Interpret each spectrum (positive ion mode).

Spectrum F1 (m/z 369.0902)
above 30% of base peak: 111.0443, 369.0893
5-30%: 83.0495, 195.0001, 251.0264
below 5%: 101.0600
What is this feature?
By mass alone: 111.0443 C6H7O2+, 83.0495 C5H7O+. Eluted at 3.0 min.

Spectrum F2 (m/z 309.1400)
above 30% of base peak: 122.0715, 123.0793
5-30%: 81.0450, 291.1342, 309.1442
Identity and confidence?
By mass alone: 122.0715 C6H8N3+, 81.0450 C4H5N2+. Eluted at 3.0 min.

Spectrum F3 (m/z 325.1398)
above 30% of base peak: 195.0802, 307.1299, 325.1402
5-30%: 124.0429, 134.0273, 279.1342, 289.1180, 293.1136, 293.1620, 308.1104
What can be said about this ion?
Ion C15H21N2O6+, likely [M+H]+ of C15H20N2O6; structure open. Eluted at 2.5 min.
Fragment ions: 195.0802 C14H11O+ | 279.1342 C14H19N2O4+ (CH2O2 lost) | 289.1180 C15H17N2O4+ (2 H2O lost) | 293.1136 C14H17N2O5+ (CH4O lost) | 307.1299 C15H19N2O5+ (H2O lost) | 325.1402 precursor

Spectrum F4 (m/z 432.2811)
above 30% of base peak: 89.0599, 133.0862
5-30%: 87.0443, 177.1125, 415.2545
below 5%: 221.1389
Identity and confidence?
[M+NH4]+ of C18H38O10, probably Nonaethylene glycol, OCCOCCOCCOCCOCCOCCOCCOCCOCCO. Eluted at 3.8 min.
Possible structures for C18H38O10 [M+NH4]+ (probability): Nonaethylene glycol, OCCOCCOCCOCCOCCOCCOCCOCCOCCO 88% | none of these 12%
Fragment ions: 87.0443 C4H7O2+ | 89.0599 C4H9O2+ (piece *CCOCCO) | 133.0862 C6H13O3+ (piece *CCOCCOCCO) | 177.1125 C8H17O4+ (piece *CCOCCOCCOCCO) | 415.2545 C18H39O10+ (NH3 lost)

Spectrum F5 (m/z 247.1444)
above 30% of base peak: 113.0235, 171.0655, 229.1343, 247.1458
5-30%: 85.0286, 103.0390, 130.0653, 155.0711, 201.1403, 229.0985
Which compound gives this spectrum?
Composition C14H19N2O2+; not identified further. A better scan would help confirm this. Eluted at 3.7 min.

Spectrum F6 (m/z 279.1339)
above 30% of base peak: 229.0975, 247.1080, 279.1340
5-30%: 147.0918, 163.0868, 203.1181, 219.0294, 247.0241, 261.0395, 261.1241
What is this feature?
Ion formula probably C14H19N2O4+. A better scan would help confirm this. Eluted at 3.5 min.
Fragment ions: 147.0918 C9H11N2+ | 163.0868 C9H11N2O+ | 203.1181 C12H15N2O+ (C2H4O3 lost) | 229.0975 C13H13N2O2+ (CH6O2 lost) | 247.1080 C13H15N2O3+ (CH4O lost) | 261.1241 C14H17N2O3+ (H2O lost) | 279.1340 precursor

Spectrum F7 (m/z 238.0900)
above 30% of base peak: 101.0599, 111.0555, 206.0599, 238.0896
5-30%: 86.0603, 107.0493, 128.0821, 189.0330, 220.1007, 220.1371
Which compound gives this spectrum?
By mass alone: 128.0821 C5H10N3O+, 111.0555 C5H7N2O+, 107.0493 C7H7O+, 101.0599 C5H9O2+, 86.0603 C4H8NO+. Eluted at 2.6 min.

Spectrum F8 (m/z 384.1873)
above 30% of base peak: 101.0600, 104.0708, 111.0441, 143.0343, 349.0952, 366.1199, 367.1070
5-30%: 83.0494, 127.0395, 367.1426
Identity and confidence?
Ion formula probably C15H30NO10+. A better scan would help confirm this. Eluted at 2.5 min.
Fragment ions: 83.0494 C5H7O+ | 101.0600 C5H9O2+ | 111.0441 C6H7O2+ | 127.0395 C6H7O3+ | 143.0343 C6H7O4+

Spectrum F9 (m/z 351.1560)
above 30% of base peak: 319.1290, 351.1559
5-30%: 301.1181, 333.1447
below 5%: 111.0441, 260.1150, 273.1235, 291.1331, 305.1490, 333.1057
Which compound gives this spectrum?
Ion C17H23N2O6+, likely [M+H]+ of C17H22N2O6; structure open. Eluted at 3.0 min.
Fragment ions: 111.0441 C6H7O2+ | 273.1235 C15H17N2O3+ (C2H6O3 lost) | 301.1181 C16H17N2O4+ (CH6O2 lost) | 305.1490 C16H21N2O4+ (CH2O2 lost) | 319.1290 C16H19N2O5+ (CH4O lost) | 333.1447 C17H21N2O5+ (H2O lost) | 351.1559 precursor

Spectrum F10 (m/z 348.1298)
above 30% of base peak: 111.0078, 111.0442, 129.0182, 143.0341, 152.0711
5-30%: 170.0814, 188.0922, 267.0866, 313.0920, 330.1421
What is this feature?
Ion formula probably C14H22NO9+. Eluted at 2.6 min.
Fragment ions: 111.0078 C5H3O3+ | 111.0442 C6H7O2+ | 129.0182 C5H5O4+ | 143.0341 C6H7O4+ | 152.0711 C8H10NO2+ | 170.0814 C8H12NO3+ | 188.0922 C8H14NO4+ | 267.0866 C13H15O6+ (CH7NO3 lost) | 313.0920 C14H17O8+ (H2O + NH3 lost)

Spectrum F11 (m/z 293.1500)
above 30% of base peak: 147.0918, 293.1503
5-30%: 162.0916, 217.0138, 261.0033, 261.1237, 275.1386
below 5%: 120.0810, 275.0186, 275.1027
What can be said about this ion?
Ion formula probably C15H21N2O4+. Eluted at 3.1 min.
Fragment ions: 120.0810 C8H10N+ | 147.0918 C9H11N2+ | 162.0916 C10H12NO+ | 261.1237 C14H17N2O3+ (CH4O lost) | 275.1386 C15H19N2O3+ (H2O lost) | 293.1503 precursor

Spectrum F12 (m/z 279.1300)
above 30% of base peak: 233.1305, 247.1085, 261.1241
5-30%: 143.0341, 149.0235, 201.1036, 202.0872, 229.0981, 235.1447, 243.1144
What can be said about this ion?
By mass alone: 143.0341 C6H7O4+. Eluted at 3.0 min.

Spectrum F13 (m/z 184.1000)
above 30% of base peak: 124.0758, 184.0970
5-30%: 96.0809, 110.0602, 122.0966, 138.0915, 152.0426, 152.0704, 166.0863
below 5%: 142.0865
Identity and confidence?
Unassigned. Eluted at 3.9 min.

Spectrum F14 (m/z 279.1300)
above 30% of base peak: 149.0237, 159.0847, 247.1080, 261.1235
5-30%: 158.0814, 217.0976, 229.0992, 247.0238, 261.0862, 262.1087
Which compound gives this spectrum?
By mass alone: 158.0814 C7H12NO3+. Eluted at 2.4 min.

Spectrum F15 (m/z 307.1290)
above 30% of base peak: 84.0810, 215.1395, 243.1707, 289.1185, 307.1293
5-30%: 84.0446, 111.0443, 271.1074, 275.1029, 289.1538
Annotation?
Ion formula probably C15H19N2O5+. Eluted at 2.6 min.

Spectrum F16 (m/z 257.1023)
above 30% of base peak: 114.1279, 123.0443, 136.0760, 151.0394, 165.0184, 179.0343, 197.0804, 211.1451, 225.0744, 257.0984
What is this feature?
Ion formula probably C12H17O6+. Eluted at 2.9 min.
Possible structures for C12H16O6 [M+H]+ (probability): CCOC(=O)C1(C)CC(C(=O)OC)=C(OC)C1=O 5% | COC(=O)C1C(=O)CC(=O)C(C(=O)OC)C1(C)C 4% | CCOC(=O)C1(C(C)=O)CCC(=O)C(C(=O)O)C1 4% | none of these 87%
Fragment ions: 123.0443 C7H7O2+ | 151.0394 C8H7O3+ | 179.0343 C9H7O4+ (C3H10O2 lost) | 197.0804 C10H13O4+ (C2H4O2 lost)

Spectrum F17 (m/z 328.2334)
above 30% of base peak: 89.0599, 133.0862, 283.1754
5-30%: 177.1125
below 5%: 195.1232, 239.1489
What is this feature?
[M+NH4]+ of C14H30O7; best candidate, uncertain: CCOCCOCCOCCOCCOCCOCCO. Eluted at 2.8 min.
Possible structures for C14H30O7 [M+NH4]+ (probability): CCOCCOCCOCCOCCOCCOCCO 63% | none of these 37%
Fragment ions: 89.0599 C4H9O2+ | 133.0862 C6H13O3+ | 177.1125 C8H17O4+ | 195.1232 C8H19O5+ | 239.1489 C10H23O6+ (C4H11NO lost) | 283.1754 C12H27O7+ (C2H7N lost)

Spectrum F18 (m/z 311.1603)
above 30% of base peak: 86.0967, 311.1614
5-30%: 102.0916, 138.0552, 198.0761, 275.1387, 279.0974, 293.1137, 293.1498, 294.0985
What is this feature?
Ion C15H23N2O5+, likely [M+H]+ of C15H22N2O5; structure open. Likely class: Carboxylic acids and derivatives. Eluted at 2.6 min.
Fragment ions: 86.0967 C5H12N+ | 102.0916 C5H12NO+ | 138.0552 C7H8NO2+ | 198.0761 C9H12NO4+ | 275.1387 C15H19N2O3+ (2 H2O lost) | 293.1498 C15H21N2O4+ (H2O lost) | 311.1614 precursor

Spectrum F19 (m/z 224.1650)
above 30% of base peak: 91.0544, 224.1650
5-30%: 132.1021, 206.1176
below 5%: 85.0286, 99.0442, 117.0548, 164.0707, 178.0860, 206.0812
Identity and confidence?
Ion formula probably C13H22NO2+. Eluted at 2.5 min.
Fragment ions: 85.0286 C4H5O2+ | 91.0544 C7H7+ | 99.0442 C5H7O2+ | 132.1021 C6H14NO2+ (C7H8 lost) | 224.1650 precursor

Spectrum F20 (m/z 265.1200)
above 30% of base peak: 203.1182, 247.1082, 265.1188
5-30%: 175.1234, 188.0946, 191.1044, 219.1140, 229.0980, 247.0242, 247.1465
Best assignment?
Ion C13H17N2O4+, likely [M+H]+ of C13H16N2O4; structure open. Eluted at 2.7 min.
Fragment ions: 175.1234 C11H15N2+ (C2H2O4 lost) | 188.0946 C11H12N2O+• | 203.1182 C12H15N2O+ (CH2O3 lost) | 219.1140 C12H15N2O2+ (CH2O2 lost) | 229.0980 C13H13N2O2+ (2 H2O lost) | 247.1082 C13H15N2O3+ (H2O lost) | 265.1188 precursor

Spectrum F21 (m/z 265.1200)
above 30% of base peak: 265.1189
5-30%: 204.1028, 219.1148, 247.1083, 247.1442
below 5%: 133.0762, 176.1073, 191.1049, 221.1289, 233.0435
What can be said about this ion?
Ion formula probably C13H17N2O4+. Eluted at 2.5 min.
Fragment ions: 133.0762 C8H9N2+ | 176.1073 C11H14NO+ (C2H3NO3 lost) | 204.1028 C12H14NO2+ (CH3NO2 lost) | 221.1289 C12H17N2O2+ (CO2 lost) | 247.1083 C13H15N2O3+ (H2O lost) | 265.1189 precursor

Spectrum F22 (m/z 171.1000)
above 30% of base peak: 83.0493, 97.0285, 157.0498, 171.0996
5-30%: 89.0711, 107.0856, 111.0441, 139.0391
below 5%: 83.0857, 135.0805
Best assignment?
By mass alone: 111.0441 C6H7O2+, 107.0856 C8H11+, 97.0285 C5H5O2+, 83.0493 C5H7O+. Eluted at 3.2 min.

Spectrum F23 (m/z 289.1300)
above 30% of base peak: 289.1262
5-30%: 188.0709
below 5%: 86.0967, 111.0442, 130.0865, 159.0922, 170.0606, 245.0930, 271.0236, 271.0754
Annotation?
By mass alone: 159.0922 C10H11N2+, 130.0865 C6H12NO2+, 111.0442 C6H7O2+, 86.0967 C5H12N+. Ranked ion formulas (unconfirmed): C14H17N4O3+ (70% of fragment height). Eluted at 2.7 min.

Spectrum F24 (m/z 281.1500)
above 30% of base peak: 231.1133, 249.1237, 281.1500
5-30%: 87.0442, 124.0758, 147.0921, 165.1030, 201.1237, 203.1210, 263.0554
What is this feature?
Ion formula probably C14H21N2O4+. A better scan would help confirm this. Eluted at 3.6 min.
Fragment ions: 87.0442 C4H7O2+ | 124.0758 C7H10NO+ | 147.0921 C9H11N2+ | 165.1030 C9H13N2O+ | 201.1237 C9H17N2O3+ (C5H4O lost) | 231.1133 C13H15N2O2+ (CH6O2 lost) | 249.1237 C13H17N2O3+ (CH4O lost) | 281.1500 precursor

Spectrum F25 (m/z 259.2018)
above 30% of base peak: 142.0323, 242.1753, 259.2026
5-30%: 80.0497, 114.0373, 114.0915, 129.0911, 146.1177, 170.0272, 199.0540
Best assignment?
Ion C13H27N2O3+, likely [M+H]+ of C13H26N2O3; structure open. Some main peaks are unassigned, so the spectrum may be mixed. Eluted at 3.5 min.

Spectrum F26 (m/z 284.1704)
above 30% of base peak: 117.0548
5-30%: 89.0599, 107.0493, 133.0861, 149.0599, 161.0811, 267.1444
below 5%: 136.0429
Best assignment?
[M+NH4]+ of C11H22O7; best candidate, uncertain: COC(=O)COCCOCCOCCOCCO. Eluted at 3.4 min.
Possible structures for C11H22O7 [M+NH4]+ (probability): COC(=O)COCCOCCOCCOCCO 67% | none of these 33%
Fragment ions: 89.0599 C4H9O2+ | 107.0493 C7H7O+ | 117.0548 C5H9O3+ | 133.0861 C6H13O3+ | 149.0599 C9H9O2+ | 267.1444 C11H23O7+ (NH3 lost)

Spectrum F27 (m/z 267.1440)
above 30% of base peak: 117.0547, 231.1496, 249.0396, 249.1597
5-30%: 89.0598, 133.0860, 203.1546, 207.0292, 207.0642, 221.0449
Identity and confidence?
Ion C11H23O7+, likely [M+H]+ of C11H22O7; structure open. Eluted at 3.4 min.

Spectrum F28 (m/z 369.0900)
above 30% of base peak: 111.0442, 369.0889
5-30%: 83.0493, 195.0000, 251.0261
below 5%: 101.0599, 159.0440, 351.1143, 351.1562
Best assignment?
By mass alone: 111.0442 C6H7O2+, 83.0493 C5H7O+. Ranked ion formulas (unconfirmed): C20H18O5P+ (65% of fragment height). Eluted at 3.1 min.

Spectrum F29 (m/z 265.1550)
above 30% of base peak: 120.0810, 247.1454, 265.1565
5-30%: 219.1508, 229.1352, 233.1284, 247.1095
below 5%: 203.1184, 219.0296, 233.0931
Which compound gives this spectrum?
Ion C14H21N2O3+, likely [M+H]+ of C14H20N2O3; structure open. Eluted at 3.0 min.

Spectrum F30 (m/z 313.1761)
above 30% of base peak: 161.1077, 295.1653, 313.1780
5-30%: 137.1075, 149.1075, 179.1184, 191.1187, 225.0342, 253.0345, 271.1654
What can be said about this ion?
Ion C15H25N2O5+, likely [M+H]+ of C15H24N2O5; structure open. A better scan would help confirm this. Eluted at 3.1 min.
Fragment ions: 137.1075 C8H13N2+ | 149.1075 C9H13N2+ | 161.1077 C10H13N2+ | 179.1184 C10H15N2O+ | 191.1187 C11H15N2O+ | 271.1654 C13H23N2O4+ (C2H2O lost) | 295.1653 C15H23N2O4+ (H2O lost) | 313.1780 precursor

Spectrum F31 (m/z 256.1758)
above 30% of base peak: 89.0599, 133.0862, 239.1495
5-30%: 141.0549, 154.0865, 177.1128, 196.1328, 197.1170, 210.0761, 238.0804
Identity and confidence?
[M+NH4]+ of C10H22O6, probably pentaethylene glycol, OCCOCCOCCOCCOCCO. Eluted at 2.5 min.
Possible structures for C10H22O6 [M+NH4]+ (probability): pentaethylene glycol, OCCOCCOCCOCCOCCO 88% | none of these 12%
Fragment ions: 89.0599 C4H9O2+ (piece *CCOCCO) | 133.0862 C6H13O3+ (piece *CCOCCOCCO) | 154.0865 C8H12NO2+ | 177.1128 C8H17O4+ (piece *CCOCCOCCOCCO) | 239.1495 C10H23O6+ (NH3 lost)

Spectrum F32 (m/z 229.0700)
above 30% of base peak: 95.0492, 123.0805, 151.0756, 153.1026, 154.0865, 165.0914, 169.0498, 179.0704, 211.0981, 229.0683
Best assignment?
Mass differences fit C2H4O2 to 169.0498. By mass alone: 169.0498 C8H9O4+, 151.0756 C9H11O2+, 123.0805 C8H11O+, 95.0492 C6H7O+. Eluted at 3.5 min.

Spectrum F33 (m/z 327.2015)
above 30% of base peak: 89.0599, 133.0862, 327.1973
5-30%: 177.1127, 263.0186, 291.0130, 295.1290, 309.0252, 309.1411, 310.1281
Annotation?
By mass alone: 133.0862 C6H13O3+, 89.0599 C4H9O2+. Ranked ion formulas (unconfirmed): C14H31O8+ (38% of fragment height). Eluted at 3.3 min.

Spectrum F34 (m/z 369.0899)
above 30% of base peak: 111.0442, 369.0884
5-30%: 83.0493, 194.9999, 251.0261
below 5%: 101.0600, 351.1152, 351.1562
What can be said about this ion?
By mass alone: 111.0442 C6H7O2+, 83.0493 C5H7O+. Ranked ion formulas (unconfirmed): C20H18O5P+ (56% of fragment height). Eluted at 2.9 min.

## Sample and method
Source given for the study: environmental samples
Acquired on: Q Exactive
Study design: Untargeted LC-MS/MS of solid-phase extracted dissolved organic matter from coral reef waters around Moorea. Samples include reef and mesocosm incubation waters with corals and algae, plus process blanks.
Extract: solid-phase extraction (PPL)
Setting: coral reef, Moorea
Material: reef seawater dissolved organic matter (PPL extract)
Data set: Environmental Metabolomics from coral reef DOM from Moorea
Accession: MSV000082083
